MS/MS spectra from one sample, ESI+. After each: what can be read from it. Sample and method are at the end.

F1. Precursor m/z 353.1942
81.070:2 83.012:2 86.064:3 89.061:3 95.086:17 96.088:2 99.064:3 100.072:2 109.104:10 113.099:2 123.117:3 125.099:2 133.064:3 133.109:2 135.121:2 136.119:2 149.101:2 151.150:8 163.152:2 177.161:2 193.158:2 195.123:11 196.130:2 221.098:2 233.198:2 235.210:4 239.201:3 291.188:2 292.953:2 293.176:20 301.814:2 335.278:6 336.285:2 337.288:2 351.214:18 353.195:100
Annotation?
Mass differences fit C6H8O6 to 177.161. The ion is C17H30NaO6+. A better scan would help confirm this. It comes off at 5.8 min.

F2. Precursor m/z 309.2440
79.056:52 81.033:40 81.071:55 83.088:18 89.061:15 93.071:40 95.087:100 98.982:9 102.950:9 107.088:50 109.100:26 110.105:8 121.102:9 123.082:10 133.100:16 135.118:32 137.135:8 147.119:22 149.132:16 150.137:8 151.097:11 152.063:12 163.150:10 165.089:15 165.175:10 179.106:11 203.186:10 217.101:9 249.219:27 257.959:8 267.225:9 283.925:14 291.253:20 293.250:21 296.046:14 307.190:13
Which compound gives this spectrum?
The ion is C19H33O3+. A better scan would help confirm this. It comes off at 5.8 min.

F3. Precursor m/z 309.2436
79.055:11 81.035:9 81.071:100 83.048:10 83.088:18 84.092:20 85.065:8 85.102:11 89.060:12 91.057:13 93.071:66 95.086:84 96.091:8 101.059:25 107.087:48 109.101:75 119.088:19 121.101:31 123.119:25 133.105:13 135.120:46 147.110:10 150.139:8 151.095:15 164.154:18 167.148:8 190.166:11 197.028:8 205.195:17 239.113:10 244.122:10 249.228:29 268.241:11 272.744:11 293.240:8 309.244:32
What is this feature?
The ion is C19H33O3+. A better scan would help confirm this. It comes off at 5.8 min.

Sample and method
Organism: Homo sapiens
Mass spectrometer: maXis
Study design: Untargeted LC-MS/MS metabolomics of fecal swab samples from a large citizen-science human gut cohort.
Material: feces
Extract: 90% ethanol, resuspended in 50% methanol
Title: AmericanGut3K dataset
Tags: Fecal
